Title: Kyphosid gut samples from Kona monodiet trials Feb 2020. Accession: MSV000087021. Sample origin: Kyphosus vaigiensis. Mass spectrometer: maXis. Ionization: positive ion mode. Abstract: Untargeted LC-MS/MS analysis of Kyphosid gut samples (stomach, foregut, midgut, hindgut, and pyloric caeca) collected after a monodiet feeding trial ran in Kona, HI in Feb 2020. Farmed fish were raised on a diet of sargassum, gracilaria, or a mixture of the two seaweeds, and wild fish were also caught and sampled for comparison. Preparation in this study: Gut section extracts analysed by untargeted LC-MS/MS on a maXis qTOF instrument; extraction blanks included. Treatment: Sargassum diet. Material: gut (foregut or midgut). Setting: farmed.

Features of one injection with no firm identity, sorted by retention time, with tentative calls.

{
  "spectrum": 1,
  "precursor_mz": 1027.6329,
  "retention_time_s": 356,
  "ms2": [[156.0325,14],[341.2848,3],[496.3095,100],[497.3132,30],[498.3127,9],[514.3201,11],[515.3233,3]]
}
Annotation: Ion formula probably C54H95N2O12S2+. Another ion of the same compound would help confirm this.

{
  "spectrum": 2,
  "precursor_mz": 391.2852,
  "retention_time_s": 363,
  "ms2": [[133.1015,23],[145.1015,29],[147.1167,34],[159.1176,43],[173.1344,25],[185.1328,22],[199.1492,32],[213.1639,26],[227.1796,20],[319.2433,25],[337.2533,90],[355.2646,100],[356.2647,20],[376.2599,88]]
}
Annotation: Losses from the precursor: 3 H2O to 337.2533. Peaks explained: 337.2533 C24H33O+, 159.1176 C12H15+, 147.1167 C11H15+. Likely formula C24H38O4 ([M+H]+, ion C24H39O4+). Class: Steroids and steroid derivatives.
Possible structures for C24H38O4 [M+H]+ (probability): 6% 3beta,6beta-Dihydroxychol-4-en-24-oic Acid, CC(CCC(=O)O)C1CCC2C3CC(O)C4=CC(O)CCC4(C)C3CCC12C; 6% 3beta,7beta-Dihydroxychol-5-en-24-oic Acid, CC(CCC(=O)O)C1CCC2C3C(O)C=C4CC(O)CCC4(C)C3CCC12C; 88% other

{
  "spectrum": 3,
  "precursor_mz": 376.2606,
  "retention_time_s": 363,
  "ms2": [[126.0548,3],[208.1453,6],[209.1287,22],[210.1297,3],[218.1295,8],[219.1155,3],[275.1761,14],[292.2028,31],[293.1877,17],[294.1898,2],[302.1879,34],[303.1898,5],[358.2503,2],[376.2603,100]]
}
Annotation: Main product ions: 275.1761 C16H23N2O2+, 209.1287 C11H17N2O2+, 126.0548 C6H8NO2+. Likely CC(C)(C)C(=O)Nc1cc(NC(=O)C(C)(C)C)cc(NC(=O)C(C)(C)C)c1 (C21H33N3O3, [M+H]+). Class: Benzene and substituted derivatives.
Possible structures for C21H33N3O3 [M+H]+ (probability): 71% CC(C)(C)C(=O)Nc1cc(NC(=O)C(C)(C)C)cc(NC(=O)C(C)(C)C)c1; 29% other

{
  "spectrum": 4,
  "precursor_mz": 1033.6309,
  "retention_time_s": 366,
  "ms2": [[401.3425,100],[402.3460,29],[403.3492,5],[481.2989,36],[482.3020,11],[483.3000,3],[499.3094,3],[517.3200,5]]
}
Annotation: Ion formula probably C54H97O14S2+. Class: Steroids and steroid derivatives.

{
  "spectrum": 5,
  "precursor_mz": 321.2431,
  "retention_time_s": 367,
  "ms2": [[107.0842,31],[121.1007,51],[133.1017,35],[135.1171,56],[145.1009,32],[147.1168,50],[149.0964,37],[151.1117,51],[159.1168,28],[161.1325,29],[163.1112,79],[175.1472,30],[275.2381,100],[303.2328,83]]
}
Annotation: Main product ions: 163.1112 C11H15O+, 135.1171 C10H15+. The ion is C20H33O3+.

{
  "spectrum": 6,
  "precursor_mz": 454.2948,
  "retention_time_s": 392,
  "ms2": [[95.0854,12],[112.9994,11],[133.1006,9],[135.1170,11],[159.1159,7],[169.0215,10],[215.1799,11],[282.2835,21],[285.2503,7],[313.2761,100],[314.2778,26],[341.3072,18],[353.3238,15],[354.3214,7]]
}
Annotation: Fragments: 112.9994 CH6O4P+, 95.0854 C7H11+. The ion is C21H45NO7P+.

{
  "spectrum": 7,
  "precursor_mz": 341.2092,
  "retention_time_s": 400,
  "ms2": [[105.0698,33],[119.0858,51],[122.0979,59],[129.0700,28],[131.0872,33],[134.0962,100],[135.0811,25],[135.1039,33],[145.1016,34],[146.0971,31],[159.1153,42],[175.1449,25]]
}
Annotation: The ion is C20H30NaO3+. This scan alone may not settle the call. Some main peaks are unassigned, so the spectrum may be mixed.

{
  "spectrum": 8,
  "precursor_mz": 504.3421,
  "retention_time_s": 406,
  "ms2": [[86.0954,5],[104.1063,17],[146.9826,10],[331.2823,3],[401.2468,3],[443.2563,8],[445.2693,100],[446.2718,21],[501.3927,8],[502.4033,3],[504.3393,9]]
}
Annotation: Fragment formulas: 445.2693 C21H43NaO6P+, 104.1063 C5H14NO+. Tentatively the lipid LPC O-16:0 (C24H52NO6P, [M+Na]+).

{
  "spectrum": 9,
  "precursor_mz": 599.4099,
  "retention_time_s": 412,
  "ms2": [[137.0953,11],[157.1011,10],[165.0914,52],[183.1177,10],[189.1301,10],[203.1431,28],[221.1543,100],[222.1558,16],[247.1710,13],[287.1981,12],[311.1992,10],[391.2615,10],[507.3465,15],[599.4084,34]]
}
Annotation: Fragments: 203.1431 C14H19O+, 165.0914 C10H13O2+. Ion formula probably C40H55O4+.

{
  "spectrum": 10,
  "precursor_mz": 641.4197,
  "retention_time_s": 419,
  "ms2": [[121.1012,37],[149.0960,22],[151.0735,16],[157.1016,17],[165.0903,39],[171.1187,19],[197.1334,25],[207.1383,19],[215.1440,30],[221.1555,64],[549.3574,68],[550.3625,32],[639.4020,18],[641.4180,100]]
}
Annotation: Likely formula C42H56O5 ([M+H]+, ion C42H57O5+). This scan alone may not settle the call.
Possible structures for C42H58O6 [M+H-H2O]+ (probability): 18% Fucoxanthin, CC(=O)OC1CC(C)(C)C(=C=CC(C)=CC=CC(C)=CC=CC=C(C)C=CC=C(C)C(=O)CC23OC2(C)CC(O)CC3(C)C)C(C)(O)C1; 82% other

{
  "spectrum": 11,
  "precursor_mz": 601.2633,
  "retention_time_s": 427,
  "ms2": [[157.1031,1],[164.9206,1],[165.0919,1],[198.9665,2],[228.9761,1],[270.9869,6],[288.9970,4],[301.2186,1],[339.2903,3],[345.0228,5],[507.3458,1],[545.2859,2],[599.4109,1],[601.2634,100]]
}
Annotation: Ion formula probably C30H42NaO11+. This scan alone may not settle the call.

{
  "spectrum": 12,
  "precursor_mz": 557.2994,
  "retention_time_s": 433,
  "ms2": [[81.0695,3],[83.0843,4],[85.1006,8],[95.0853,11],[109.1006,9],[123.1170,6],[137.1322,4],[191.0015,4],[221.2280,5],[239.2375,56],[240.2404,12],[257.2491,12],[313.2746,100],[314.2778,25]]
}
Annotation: Fragment formulas: 313.2746 C19H37O3+, 239.2375 C16H31O+. Tentatively the lipid SQMG 16:0 (C25H48O11S, [M+H]+).

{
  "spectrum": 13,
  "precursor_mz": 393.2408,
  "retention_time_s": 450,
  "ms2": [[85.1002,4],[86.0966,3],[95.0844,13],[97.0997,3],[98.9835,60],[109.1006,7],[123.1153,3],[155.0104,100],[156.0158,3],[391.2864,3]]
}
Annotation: Peaks explained: 155.0104 C3H8O5P+, 109.1006 C8H13+, 98.9835 H4O4P+, 95.0844 C7H11+. The ion is C19H38O6P+. Class: Glycerophospholipids.

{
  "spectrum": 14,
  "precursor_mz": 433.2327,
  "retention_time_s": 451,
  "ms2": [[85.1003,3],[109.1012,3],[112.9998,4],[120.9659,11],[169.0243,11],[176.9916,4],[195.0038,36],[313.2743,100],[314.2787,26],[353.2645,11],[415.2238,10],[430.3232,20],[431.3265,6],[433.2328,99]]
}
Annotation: Losses from the precursor: HPO3 to 353.2645. Peaks explained: 353.2645 C19H38NaO4+, 176.9916 C3H7NaO5P+. The ion is C19H39NaO7P+.

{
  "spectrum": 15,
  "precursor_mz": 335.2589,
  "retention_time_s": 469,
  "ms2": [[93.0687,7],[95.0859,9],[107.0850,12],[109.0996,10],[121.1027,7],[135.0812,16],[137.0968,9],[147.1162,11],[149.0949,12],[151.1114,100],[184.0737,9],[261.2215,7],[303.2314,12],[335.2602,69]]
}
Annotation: Losses from the precursor: CH4O to 303.2314. Ranked ion formulas (unconfirmed): C21H35O3+, score 0.65. Under C21H35O3+: fragment formulas: 303.2314 C20H31O2+, 151.1114 C10H15O+, 135.0812 C9H11O+.

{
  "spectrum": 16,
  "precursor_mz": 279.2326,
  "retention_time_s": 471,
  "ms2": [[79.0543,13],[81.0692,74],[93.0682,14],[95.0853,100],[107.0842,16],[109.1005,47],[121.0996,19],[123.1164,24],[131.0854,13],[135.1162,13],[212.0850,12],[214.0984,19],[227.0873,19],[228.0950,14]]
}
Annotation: Peaks explained: 109.1005 C8H13+, 95.0853 C7H11+, 81.0692 C6H9+. Probably FA 18:3, C18H30O2, as [M+H]+.

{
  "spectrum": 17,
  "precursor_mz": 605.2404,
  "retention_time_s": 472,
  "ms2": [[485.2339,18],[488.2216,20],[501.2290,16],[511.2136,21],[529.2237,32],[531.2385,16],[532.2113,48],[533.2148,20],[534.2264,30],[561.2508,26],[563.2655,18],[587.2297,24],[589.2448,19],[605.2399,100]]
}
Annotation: Losses from the precursor: C2H2O3 to 531.2385. Peaks explained: 587.2297 C35H31N4O5+, 561.2508 C34H33N4O4+, 534.2264 C34H32NO5+, 532.2113 C34H30NO5+, 529.2237 C33H29N4O3+, 511.2136 C33H27N4O2+. Likely formula C35H32N4O6 ([M+H]+, ion C35H33N4O6+). Class: Tetrapyrroles and derivatives.
Possible structures for C35H32N4O6 [M+H]+ (probability): 16% C=Cc1c(C)c2cc3nc(c4c5[nH]c(cc6nc(cc1[nH]2)C(C)=C6CC)c(C)c5C(=O)C4(O)C(=O)OC)C(C=CC(=O)O)=C3C; 8% C=CC1=C(C)C2=CC3=NC(=CC4=NC(=CC5=NC(=CC1=N2)C(C)=C5CCC(=O)O)C(CCC(=O)O)=C4C)C(C)=C3C=CC(=O)O (in silico); 76% other

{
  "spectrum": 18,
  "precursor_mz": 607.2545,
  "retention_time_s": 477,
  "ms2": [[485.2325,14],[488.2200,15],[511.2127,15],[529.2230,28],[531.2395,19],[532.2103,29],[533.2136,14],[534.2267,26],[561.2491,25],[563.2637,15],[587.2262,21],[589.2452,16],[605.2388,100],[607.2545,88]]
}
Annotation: Losses from the precursor: CO2 to 563.2637. Fragments: 534.2267 C34H32NO5+, 532.2103 C34H30NO5+, 529.2230 C33H29N4O3+. Likely formula C35H34N4O6 ([M+H]+, ion C35H35N4O6+). Class: Tetrapyrroles and derivatives.
Possible structures for C35H34N4O6 [M+H]+ (probability): 29% C=Cc1c(C)c2cc3nc(cc4[nH]c(cc5nc(cc1[nH]2)C(C)=C5CCC(=O)O)c(C)c4C=CC(=O)O)C(CCC(=O)O)=C3C; 5% C=CC1=C(C)C2=NC1=CC1=NC(=CC3=NC(=C(CC(=O)OC)C4=NC(=C2)C(C)=C4CCC(=O)O)C(C(=O)O)=C3C)C(CC)=C1C (in silico); 66% other

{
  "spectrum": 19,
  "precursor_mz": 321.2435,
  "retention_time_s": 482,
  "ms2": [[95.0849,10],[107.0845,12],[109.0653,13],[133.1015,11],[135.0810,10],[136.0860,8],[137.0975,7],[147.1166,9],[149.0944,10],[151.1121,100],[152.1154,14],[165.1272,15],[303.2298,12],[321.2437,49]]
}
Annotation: The ion is C20H33O3+. This scan alone may not settle the call.

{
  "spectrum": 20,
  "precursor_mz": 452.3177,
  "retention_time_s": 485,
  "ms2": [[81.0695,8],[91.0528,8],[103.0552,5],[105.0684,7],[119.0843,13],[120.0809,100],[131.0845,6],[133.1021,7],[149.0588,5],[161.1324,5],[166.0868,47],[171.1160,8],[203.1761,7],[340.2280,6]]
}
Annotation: Fragments: 166.0868 C9H12NO2+, 120.0809 C8H10N+. Tentatively the lipid FA 20:4 amide of phenylalanine (C29H41NO3, [M+H]+).

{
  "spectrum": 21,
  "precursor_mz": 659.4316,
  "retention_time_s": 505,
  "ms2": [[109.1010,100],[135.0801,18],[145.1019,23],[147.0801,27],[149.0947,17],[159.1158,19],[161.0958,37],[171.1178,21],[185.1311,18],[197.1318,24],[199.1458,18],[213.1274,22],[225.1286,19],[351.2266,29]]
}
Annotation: Assigned ions: 213.1274 C15H17O+, 197.1318 C15H17+, 161.0958 C11H13O+, 159.1158 C12H15+, 147.0801 C10H11O+, 109.1010 C8H13+. Likely Fucoxanthin, CC(=O)OC1CC(C)(C)C(=C=CC(C)=CC=CC(C)=CC=CC=C(C)C=CC=C(C)C(=O)CC23OC2(C)CC(O)CC3(C)C)C(C)(O)C1 (C42H58O6, [M+H]+). Class: Prenol lipids.
Possible structures for C42H58O6 [M+H]+ (probability): 83% Fucoxanthin, CC(=O)OC1CC(C)(C)C(=C=CC(C)=CC=CC(C)=CC=CC=C(C)C=CC=C(C)C(=O)CC23OC2(C)CC(O)CC3(C)C)C(C)(O)C1; 17% other

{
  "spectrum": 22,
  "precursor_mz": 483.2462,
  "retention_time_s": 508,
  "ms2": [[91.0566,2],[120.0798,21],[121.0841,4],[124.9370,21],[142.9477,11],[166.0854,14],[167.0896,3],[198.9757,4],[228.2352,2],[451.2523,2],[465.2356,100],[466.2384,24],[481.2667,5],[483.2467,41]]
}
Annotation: Fragments with one fitting formula: 120.0798 C8H10N+. Ranked ion formulas (unconfirmed): C22H35N4O8+, score 0.26.

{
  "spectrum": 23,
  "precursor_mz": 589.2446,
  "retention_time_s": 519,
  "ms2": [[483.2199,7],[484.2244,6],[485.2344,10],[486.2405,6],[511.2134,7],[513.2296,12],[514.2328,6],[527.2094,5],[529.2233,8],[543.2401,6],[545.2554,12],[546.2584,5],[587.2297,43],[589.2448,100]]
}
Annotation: Losses from the precursor: C2H4O2 to 529.2233. Assigned ions: 545.2554 C34H33N4O3+, 529.2233 C33H29N4O3+. Ion formula probably C35H33N4O5+.

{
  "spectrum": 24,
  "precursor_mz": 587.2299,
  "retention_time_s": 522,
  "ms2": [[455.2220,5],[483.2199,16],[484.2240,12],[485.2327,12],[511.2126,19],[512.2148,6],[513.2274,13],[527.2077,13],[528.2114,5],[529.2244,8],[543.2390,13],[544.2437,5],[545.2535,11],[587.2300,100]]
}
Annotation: Losses from the precursor: CO2 to 543.2390, C2H4O2 to 527.2077, C2H2O3 to 513.2274.

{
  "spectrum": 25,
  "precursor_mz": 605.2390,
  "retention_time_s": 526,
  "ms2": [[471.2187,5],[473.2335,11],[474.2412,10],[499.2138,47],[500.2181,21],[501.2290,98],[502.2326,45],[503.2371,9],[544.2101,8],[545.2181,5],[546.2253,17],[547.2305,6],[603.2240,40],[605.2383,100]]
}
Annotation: Peaks explained: 545.2181 C33H29N4O4+, 474.2412 C33H32NO2+. Ion formula probably C35H33N4O6+. Class: Tetrapyrroles and derivatives.
Possible structures for C35H32N4O6 [M+H]+ (probability): 42% C=Cc1c(C)c2cc3nc(c4c5[nH]c(cc6nc(cc1[nH]2)C(C)=C6CC)c(C)c5C(=O)C4(O)C(=O)OC)C(C=CC(=O)O)=C3C; 58% other

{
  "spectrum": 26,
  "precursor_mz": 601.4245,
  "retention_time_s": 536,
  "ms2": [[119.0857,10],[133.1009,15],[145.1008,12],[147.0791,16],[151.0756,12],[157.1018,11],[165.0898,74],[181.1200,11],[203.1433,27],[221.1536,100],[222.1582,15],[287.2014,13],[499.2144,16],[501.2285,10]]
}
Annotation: Ion formula probably C40H57O4+. This scan alone may not settle the call.

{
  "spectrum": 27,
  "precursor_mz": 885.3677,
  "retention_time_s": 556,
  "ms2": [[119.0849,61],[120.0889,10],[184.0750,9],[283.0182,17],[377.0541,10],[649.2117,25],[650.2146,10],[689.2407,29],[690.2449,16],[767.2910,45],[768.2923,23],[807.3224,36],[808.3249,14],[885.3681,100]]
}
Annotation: Tentatively CC(C)(c1ccccc1)c1ccc(OP2(=O)OCC3(CO2)COP(=O)(Oc2ccc(C(C)(C)c4ccccc4)cc2C(C)(C)c2ccccc2)OC3)c(C(C)(C)c2ccccc2)c1 (C53H58O8P2, [M+H]+).
Possible structures for C53H58O8P2 [M+H]+ (probability): 53% CC(C)(c1ccccc1)c1ccc(OP2(=O)OCC3(CO2)COP(=O)(Oc2ccc(C(C)(C)c4ccccc4)cc2C(C)(C)c2ccccc2)OC3)c(C(C)(C)c2ccccc2)c1; 47% other

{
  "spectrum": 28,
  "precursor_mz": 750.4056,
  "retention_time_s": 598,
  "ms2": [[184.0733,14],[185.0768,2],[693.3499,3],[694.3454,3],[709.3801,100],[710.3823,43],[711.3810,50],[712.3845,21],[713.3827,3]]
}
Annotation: Ranked ion formulas (unconfirmed): C37H61NNaO13+, score 0.39.

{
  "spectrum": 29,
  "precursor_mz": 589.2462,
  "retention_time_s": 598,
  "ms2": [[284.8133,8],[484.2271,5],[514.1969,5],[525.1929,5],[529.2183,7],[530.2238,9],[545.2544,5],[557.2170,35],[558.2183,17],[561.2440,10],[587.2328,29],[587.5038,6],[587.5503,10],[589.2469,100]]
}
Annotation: Losses from the precursor: CH4O to 557.2170, CO2 to 545.2544.
